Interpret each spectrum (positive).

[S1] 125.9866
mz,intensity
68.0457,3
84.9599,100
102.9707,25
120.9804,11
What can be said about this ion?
Probably not a sample metabolite as such: calcium adduct ion, CaC3H4NO2+. (p = 0.65). Retention time: 620 s. CE 30.

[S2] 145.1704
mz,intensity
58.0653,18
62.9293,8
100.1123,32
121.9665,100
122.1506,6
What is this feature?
Ion formula probably C8H21N2+. Some main peaks are unassigned, so the spectrum may be mixed. The spectrum may be mixed. Retention time: 622 s. CE 30.

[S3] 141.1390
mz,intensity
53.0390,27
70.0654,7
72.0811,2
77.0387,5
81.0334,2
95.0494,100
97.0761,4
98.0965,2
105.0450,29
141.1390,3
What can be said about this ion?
Ion C8H17N2+, likely [M+H]+ of C8H16N2; structure open. Some main peaks are unassigned, so the spectrum may be mixed. The spectrum may be mixed. Retention time: 624 s. CE 30.

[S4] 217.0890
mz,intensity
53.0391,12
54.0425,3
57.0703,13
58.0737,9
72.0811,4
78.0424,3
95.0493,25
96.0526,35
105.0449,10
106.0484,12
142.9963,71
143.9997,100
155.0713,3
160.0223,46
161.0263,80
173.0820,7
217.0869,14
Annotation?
Probably not a sample metabolite as such: magnesium adduct ion, MgC4H16N3O4Na+. (p = 0.55). Retention time: 624 s. CE 30.

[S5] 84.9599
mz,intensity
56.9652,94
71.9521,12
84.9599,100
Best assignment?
Likely inorganic or metal-containing ion. This scan alone may not settle the call. (p = 0.78). Retention time: 623 s. CE 30.

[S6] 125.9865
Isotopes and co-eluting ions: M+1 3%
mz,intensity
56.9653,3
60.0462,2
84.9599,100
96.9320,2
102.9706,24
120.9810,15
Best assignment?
Probably not a sample metabolite as such: calcium adduct ion, CaC3H4NO2+. (p = 0.65). Retention time: 623 s. CE 30.

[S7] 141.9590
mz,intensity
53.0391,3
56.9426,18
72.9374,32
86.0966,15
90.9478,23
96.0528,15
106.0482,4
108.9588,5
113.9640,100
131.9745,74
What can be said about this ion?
Likely inorganic or metal-containing ion. (p = 0.80). Retention time: 622 s. CE 30.

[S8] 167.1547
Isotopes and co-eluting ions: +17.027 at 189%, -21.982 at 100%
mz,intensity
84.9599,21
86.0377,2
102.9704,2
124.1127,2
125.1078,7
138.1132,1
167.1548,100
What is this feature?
Composition C10H19N2+; not identified further. This scan alone may not settle the call. Retention time: 622 s. CE 30.

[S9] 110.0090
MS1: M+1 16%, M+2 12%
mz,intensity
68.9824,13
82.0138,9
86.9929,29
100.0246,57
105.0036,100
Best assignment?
Probably not a sample metabolite as such: magnesium adduct ion, MgC3H4NO2+. (p = 0.97). Retention time: 620 s. CE 30.

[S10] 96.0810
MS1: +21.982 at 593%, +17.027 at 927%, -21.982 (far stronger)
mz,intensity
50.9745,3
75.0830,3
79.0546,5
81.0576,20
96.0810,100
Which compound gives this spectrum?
Ion C6H10N+, likely [M+H]+ of C6H9N; structure open. (p = 0.79). Retention time: 621 s. CE 30.
Annotated peaks: 79.0546: C6H7+; 96.0810: C6H10N+ precursor
Possible structures for C6H9N [M+H]+ (probability): 2,5-Dimethyl-1H-pyrrole, Cc1ccc(C)[nH]1 (0.37); none of these (0.63)

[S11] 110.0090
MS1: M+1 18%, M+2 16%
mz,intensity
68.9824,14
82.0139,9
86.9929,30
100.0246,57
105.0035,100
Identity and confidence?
Probably not a sample metabolite as such: magnesium adduct ion, MgC3H4NO2+. (p = 0.97). Retention time: 624 s. CE 30.

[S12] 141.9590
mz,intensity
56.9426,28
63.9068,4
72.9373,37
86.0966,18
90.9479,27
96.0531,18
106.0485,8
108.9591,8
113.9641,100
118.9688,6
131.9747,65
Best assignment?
Likely inorganic or metal-containing ion. (p = 0.80). Retention time: 619 s. CE 30.

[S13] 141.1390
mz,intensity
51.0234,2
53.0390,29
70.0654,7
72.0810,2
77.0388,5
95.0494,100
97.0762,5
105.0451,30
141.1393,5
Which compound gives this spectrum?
Ion C8H17N2+, likely [M+H]+ of C8H16N2; structure open. Some main peaks are unassigned, so the spectrum may be mixed. The spectrum may be mixed. Retention time: 620 s. CE 30.

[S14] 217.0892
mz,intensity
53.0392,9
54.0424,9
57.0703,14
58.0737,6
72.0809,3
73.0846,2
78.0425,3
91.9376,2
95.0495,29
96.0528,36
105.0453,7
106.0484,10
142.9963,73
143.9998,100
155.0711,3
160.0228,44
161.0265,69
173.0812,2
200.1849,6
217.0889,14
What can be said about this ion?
Probably not a sample metabolite as such: magnesium adduct ion, MgC4H16N3O4Na+. (p = 0.55). Retention time: 621 s. CE 30.

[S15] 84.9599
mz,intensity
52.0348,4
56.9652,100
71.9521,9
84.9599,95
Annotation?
Likely inorganic or metal-containing ion. This scan alone may not settle the call. (p = 0.78). Retention time: 620 s. CE 30.

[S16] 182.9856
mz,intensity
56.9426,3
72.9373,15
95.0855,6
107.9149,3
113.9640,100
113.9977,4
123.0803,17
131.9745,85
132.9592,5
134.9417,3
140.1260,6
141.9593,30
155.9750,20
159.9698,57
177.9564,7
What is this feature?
Likely inorganic or metal-containing ion. (p = 0.80). Retention time: 621 s. CE 30.

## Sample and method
Organism: Homo sapiens
Acquired on: Thermo Q Exactive Plus Orbitrap
Time: time point 5
Material: jejunum lumen supernatant
Method: HILIC, positive mode
This injection: factor: Time point 5
Study: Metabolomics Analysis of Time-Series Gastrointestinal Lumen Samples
